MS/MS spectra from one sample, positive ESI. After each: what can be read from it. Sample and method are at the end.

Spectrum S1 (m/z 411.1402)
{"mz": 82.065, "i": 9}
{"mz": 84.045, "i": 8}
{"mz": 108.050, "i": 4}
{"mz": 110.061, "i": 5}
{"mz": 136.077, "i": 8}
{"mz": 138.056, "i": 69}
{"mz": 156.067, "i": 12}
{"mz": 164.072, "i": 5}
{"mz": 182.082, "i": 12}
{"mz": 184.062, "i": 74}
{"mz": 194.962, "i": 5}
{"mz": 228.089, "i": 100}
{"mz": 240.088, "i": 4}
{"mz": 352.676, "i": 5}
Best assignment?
By mass alone: 84.045 C4H6NO+, 82.065 C5H8N+. Elutes at 1.6 min.

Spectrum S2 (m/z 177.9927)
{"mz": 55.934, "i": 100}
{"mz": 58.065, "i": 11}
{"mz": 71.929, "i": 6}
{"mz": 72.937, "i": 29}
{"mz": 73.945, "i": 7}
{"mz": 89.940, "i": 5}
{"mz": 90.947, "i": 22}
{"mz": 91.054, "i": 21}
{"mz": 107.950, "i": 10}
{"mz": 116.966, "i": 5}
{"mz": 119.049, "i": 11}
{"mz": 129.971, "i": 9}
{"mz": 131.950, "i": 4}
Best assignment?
Reads as inorganic or metal-containing ion. Confidence 0.80. Elutes at 1.7 min.

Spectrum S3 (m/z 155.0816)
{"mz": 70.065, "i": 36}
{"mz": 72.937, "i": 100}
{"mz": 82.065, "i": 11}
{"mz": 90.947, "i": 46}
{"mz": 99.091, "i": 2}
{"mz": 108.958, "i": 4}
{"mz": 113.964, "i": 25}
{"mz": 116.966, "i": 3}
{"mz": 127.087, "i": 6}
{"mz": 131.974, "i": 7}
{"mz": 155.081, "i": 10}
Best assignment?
Ion formula C7H11N2O2+; adduct and structure open. Some main peaks are unassigned, so the spectrum may be mixed. Elutes at 1.8 min.

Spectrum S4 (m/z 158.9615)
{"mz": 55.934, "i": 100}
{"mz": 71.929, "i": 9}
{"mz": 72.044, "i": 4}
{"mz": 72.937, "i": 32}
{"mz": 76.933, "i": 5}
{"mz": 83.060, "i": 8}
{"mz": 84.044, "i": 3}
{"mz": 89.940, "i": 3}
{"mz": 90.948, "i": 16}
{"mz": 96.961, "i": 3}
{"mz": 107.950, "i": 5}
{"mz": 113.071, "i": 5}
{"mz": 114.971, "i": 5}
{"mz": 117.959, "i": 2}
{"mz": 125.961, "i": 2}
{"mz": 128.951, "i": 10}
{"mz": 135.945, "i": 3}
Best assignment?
Reads as inorganic or metal-containing ion. Confidence 0.80. Elutes at 1.5 min.

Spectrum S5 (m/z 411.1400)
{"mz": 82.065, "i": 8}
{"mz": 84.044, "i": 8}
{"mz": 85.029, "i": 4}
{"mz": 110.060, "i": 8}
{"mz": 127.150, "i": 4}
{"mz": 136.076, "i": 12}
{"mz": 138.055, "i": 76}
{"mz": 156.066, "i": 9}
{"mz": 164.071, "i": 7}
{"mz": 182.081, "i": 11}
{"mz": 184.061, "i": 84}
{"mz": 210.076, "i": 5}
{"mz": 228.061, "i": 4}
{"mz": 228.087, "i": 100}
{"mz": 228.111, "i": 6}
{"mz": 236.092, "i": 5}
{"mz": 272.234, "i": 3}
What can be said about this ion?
By mass alone: 156.066 C7H10NO3+, 138.055 C7H8NO2+, 136.076 C8H10NO+, 110.060 C6H8NO+, 84.044 C4H6NO+, 82.065 C5H8N+. Elutes at 1.6 min.

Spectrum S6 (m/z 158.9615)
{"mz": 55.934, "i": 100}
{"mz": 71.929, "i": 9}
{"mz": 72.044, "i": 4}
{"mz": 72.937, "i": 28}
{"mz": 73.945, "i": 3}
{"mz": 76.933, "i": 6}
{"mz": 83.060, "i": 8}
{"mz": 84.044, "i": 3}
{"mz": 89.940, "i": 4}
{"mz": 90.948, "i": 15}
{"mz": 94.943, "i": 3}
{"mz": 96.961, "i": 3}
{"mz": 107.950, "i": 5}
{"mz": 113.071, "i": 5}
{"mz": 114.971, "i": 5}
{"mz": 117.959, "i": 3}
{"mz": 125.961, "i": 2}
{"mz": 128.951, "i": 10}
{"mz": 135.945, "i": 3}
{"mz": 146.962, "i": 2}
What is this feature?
Reads as inorganic or metal-containing ion. Confidence 0.80. Elutes at 1.8 min.

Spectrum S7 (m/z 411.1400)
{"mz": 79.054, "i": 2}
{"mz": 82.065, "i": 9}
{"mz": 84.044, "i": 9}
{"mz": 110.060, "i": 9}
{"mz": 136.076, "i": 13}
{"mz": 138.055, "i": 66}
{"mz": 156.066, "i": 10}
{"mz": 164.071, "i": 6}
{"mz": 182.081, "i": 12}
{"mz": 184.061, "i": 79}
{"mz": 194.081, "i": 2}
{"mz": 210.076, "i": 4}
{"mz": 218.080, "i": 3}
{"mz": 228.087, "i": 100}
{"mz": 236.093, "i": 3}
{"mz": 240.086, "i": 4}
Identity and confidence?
Candidate ion formulas, none certain: C18H23N2O9+ 0.87. If right, neutral C18H22N2O9, [M+H]+. Under C18H23N2O9+: assigned ions: 240.086 C11H14NO5+, 228.087 C10H14NO5+, 210.076 C10H12NO4+, 184.061 C8H10NO4+, 182.081 C9H12NO3+, 164.071 C9H10NO2+, 156.066 C7H10NO3+, 138.055 C7H8NO2+, 136.076 C8H10NO+, 110.060 C6H8NO+, 84.044 C4H6NO+, 82.065 C5H8N+. Elutes at 1.7 min.

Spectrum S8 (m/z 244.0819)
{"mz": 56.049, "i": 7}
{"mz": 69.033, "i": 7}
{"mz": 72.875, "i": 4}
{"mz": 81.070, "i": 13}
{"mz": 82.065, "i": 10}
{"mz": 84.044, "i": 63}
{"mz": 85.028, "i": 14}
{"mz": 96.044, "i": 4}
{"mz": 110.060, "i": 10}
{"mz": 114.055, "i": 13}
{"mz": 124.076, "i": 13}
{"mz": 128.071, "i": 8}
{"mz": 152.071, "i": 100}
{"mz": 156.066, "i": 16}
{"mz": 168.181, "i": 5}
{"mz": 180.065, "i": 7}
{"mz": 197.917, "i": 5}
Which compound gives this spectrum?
Tentatively 2-(3-methyl-2,5-dioxopyrrolidin-1-yl)pentanedioic acid, CC1CC(=O)N(C(CCC(=O)O)C(=O)O)C1=O (C10H13NO6, [M+H]+). Likely class: Carboxylic acids and derivatives. Confidence 0.52. Elutes at 1.8 min.
Ranked candidates: 2-(3-methyl-2,5-dioxopyrrolidin-1-yl)pentanedioic acid, CC1CC(=O)N(C(CCC(=O)O)C(=O)O)C1=O as [M+H]+, p=0.52 | 2-(2,6-dioxopiperidin-1-yl)pentanedioic acid, O=C(O)CCC(C(=O)O)N1C(=O)CCCC1=O as [M+H]+, p=0.20 | CC(CC(=O)O)C(=O)NC(CCC(=O)O)C(=O)O as [M+H-H2O]+, p=0.04 | none of these, p=0.24
Assigned peaks: m/z 56.049 C3H6N+ | m/z 69.033 C4H5O+ | m/z 81.070 C6H9+ | m/z 82.065 C5H8N+ | m/z 84.044 C4H6NO+ | m/z 85.028 C4H5O2+ | m/z 96.044 C5H6NO+ | m/z 110.060 C6H8NO+ | m/z 114.055 C5H8NO2+ | m/z 124.076 C7H10NO+ | m/z 128.071 C6H10NO2+ | m/z 152.071 C8H10NO2+ (C2H4O4 lost) | m/z 156.066 C7H10NO3+ (C3H4O3 lost) | m/z 180.065 C9H10NO3+ (CH2O2 + H2O lost)

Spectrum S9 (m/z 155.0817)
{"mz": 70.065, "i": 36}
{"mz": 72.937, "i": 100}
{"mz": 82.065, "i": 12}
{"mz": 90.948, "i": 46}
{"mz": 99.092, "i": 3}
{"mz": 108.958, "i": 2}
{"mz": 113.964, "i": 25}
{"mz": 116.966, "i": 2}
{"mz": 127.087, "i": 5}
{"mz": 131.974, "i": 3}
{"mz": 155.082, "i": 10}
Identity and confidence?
Tentative composition C7H11N2O2+. Possibly formed in the source. Some main peaks are unassigned, so the spectrum may be mixed. Elutes at 1.6 min.

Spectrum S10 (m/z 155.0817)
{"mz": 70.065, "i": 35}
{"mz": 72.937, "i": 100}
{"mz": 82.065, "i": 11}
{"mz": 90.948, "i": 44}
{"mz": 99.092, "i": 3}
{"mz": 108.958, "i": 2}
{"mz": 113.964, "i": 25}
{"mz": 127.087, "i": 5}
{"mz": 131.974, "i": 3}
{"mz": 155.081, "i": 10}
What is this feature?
Tentative composition C7H11N2O2+. Possibly formed in the source. Some main peaks are unassigned, so the spectrum may be mixed. Elutes at 1.7 min.

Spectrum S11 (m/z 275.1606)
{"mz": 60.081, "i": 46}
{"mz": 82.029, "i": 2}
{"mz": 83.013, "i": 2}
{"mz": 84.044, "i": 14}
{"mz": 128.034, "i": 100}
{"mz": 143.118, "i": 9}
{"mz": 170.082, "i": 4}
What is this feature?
Tentative composition C12H23N2O5+. Confidence 0.81. Elutes at 1.6 min.
Assigned peaks: m/z 60.081 C3H10N+ | m/z 84.044 C4H6NO+ | m/z 128.034 C5H6NO3+ | m/z 143.118 C7H15N2O+

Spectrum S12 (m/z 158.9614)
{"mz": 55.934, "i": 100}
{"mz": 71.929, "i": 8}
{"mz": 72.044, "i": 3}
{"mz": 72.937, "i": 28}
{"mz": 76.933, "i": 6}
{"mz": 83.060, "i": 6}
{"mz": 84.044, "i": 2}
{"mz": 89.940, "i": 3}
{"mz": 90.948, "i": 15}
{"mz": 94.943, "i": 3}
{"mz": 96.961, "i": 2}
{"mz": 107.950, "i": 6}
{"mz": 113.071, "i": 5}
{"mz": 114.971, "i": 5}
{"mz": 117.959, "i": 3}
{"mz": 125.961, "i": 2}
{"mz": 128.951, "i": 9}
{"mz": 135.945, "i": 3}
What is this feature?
Reads as inorganic or metal-containing ion. Confidence 0.80. Elutes at 1.8 min.

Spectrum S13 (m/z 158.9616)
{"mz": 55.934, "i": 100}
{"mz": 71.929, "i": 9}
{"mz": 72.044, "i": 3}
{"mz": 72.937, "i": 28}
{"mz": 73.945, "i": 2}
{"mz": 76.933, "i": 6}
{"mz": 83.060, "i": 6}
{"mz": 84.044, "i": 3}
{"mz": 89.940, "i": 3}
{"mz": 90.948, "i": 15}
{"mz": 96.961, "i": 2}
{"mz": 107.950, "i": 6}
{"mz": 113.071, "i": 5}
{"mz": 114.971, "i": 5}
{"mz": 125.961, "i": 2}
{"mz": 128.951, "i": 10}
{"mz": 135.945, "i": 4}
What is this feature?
Reads as inorganic or metal-containing ion. Confidence 0.80. Elutes at 1.7 min.

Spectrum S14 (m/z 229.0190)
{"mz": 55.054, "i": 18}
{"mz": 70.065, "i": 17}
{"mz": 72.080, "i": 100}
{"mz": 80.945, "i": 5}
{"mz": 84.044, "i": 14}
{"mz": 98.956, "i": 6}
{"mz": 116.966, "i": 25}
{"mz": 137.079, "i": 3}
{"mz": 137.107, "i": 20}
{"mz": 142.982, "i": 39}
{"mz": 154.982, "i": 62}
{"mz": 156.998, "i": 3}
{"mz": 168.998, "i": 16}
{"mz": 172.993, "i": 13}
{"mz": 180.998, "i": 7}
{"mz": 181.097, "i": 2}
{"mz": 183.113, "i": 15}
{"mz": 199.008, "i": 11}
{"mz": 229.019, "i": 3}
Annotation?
Losses from the precursor: CH2O to 199.008, C2H4O2 to 168.998. Elutes at 1.7 min.

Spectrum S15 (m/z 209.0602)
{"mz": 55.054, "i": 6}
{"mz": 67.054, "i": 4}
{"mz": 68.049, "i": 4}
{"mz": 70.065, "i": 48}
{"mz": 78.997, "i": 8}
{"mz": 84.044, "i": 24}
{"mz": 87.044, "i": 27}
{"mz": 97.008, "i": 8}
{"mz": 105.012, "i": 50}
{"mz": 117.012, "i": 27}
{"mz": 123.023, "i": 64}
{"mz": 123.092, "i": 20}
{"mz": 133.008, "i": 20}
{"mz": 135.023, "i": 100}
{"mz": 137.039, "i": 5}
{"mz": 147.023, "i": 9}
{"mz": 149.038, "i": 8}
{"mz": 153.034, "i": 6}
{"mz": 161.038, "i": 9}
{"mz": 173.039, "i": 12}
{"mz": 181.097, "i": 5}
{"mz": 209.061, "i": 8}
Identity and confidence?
Losses from the precursor: 2 H2O to 173.039. By mass alone: 87.044 C4H7O2+, 84.044 C4H6NO+, 70.065 C4H8N+, 55.054 C4H7+. Possible markers: 84.044 (glutamate or glutamine fragment), 70.065 (proline immonium). Elutes at 1.6 min.

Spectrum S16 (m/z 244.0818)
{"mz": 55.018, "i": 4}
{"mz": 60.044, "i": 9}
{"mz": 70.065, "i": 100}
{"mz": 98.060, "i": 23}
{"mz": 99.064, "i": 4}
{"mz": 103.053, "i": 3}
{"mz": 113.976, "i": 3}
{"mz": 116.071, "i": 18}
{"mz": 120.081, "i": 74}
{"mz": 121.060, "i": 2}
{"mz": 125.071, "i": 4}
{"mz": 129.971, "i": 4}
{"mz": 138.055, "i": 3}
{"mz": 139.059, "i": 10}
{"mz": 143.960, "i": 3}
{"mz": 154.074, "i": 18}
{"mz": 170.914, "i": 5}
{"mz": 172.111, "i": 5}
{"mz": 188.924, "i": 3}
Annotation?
Tentatively 2-(3-carboxypropanoylamino)hexanedioic acid, O=C(O)CCCC(NC(=O)CCC(=O)O)C(=O)O (C10H15NO7, [M+H-H2O]+). Likely class: Carboxylic acids and derivatives. This scan alone may not settle the call. Confidence 0.55. Elutes at 1.6 min.
Ranked candidates: 2-(3-carboxypropanoylamino)hexanedioic acid, O=C(O)CCCC(NC(=O)CCC(=O)O)C(=O)O as [M+H-H2O]+, p=0.55 | 2-(2,5-dioxopyrrolidin-1-yl)hexanedioic acid, O=C(O)CCCC(C(=O)O)N1C(=O)CCC1=O as [M+H]+, p=0.04 | none of these, p=0.41
Assigned peaks: m/z 60.044 C2H6NO+ | m/z 70.065 C4H8N+ | m/z 98.060 C5H8NO+ | m/z 116.071 C5H10NO2+ | m/z 120.081 C8H10N+

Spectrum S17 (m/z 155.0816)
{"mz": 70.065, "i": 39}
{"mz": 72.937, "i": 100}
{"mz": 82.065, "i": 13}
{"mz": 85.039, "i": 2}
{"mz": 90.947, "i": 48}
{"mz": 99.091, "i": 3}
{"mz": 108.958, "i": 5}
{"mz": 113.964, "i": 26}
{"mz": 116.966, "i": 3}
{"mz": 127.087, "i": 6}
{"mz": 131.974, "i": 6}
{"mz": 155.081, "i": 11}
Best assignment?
Tentative composition C7H11N2O2+. Some main peaks are unassigned, so the spectrum may be mixed. Elutes at 1.8 min.

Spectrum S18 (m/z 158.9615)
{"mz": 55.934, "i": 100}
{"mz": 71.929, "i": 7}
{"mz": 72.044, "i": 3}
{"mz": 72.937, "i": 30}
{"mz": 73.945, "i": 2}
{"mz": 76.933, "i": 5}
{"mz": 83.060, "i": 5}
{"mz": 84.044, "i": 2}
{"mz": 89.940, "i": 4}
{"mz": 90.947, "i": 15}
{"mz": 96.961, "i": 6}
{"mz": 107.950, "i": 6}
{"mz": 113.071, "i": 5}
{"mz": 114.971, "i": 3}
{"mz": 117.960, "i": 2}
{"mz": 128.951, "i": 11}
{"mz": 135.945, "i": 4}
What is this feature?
Reads as inorganic or metal-containing ion. Confidence 0.80. Elutes at 1.6 min.

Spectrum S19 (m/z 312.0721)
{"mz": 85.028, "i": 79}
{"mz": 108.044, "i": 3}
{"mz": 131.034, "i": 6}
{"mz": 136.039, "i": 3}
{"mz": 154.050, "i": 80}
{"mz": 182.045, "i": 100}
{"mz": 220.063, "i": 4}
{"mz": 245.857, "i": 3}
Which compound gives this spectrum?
Tentative composition C13H14NO8+. Confidence 0.83. Elutes at 1.7 min.
Assigned peaks: m/z 85.028 C4H5O2+ | m/z 131.034 C5H7O4+ | m/z 154.050 C7H8NO3+ | m/z 182.045 C8H8NO4+

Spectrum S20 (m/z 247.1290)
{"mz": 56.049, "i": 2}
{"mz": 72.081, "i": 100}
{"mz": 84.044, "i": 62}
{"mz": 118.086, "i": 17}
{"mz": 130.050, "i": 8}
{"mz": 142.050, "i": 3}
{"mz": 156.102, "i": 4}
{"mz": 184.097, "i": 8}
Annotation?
[M+H]+ of C10H18N2O5, probably gamma-glutamylvaline, CC(C)C(NC(=O)CCC(N)C(=O)O)C(=O)O. Likely class: Carboxylic acids and derivatives. Confidence 0.71. Elutes at 1.8 min.
Ranked candidates for C10H18N2O5 [M+H]+: gamma-glutamylvaline, CC(C)C(NC(=O)CCC(N)C(=O)O)C(=O)O, p=0.71 | 2-amino-5-[[(1S)-1-carboxybutyl]amino]-5-oxopentanoic acid, CCCC(NC(=O)CCC(N)C(=O)O)C(=O)O, p=0.04 | none of these, p=0.25
Assigned peaks: m/z 72.081 C4H10N+ valine immonium | m/z 84.044 C4H6NO+ | m/z 118.086 C5H12NO2+ (piece *NC(C(=O)O)C(C)C) | m/z 130.050 C5H8NO3+ (piece *C(=O)CCC(N)C(=O)O) | m/z 156.102 C8H14NO2+ (C2H5NO3 lost) | m/z 184.097 C9H14NO3+ (CH5NO2 lost)

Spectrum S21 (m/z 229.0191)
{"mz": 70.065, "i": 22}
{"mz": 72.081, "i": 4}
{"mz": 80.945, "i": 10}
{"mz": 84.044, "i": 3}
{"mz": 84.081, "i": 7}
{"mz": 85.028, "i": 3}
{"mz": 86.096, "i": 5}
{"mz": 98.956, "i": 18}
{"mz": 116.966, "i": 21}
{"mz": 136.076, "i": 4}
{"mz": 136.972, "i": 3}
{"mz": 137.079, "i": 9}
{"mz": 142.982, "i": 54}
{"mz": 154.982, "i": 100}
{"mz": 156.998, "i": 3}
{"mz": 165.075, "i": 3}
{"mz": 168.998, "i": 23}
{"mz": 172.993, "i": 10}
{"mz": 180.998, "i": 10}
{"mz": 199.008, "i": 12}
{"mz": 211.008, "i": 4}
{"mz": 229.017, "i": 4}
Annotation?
Losses from the precursor: CH2O to 199.008, C2H4O2 to 168.998. Elutes at 1.6 min.

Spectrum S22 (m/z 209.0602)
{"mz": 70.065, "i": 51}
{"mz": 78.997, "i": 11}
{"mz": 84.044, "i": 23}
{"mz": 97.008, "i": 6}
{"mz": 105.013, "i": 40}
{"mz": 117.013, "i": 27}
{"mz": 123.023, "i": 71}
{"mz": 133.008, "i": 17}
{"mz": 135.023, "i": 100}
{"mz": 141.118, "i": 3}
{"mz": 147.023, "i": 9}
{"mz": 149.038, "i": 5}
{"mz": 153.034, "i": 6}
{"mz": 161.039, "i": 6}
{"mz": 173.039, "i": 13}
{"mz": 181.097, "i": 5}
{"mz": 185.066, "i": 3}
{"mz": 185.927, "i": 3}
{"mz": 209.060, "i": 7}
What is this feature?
Losses from the precursor: 2 H2O to 173.039. By mass alone: 84.044 C4H6NO+, 70.065 C4H8N+. Possible markers: 84.044 (glutamate or glutamine fragment), 70.065 (proline immonium). Elutes at 1.5 min.

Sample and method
Source: Amycolatopsis japonicum
MS platform: Orbitrap ID-X
Preparation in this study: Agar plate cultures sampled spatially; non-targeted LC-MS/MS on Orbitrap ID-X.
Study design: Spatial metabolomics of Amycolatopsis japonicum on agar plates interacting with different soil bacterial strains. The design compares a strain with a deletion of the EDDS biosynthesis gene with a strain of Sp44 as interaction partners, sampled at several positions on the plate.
Run details: genotype: EDDS gene deletion mutant; setting: agar plate
Data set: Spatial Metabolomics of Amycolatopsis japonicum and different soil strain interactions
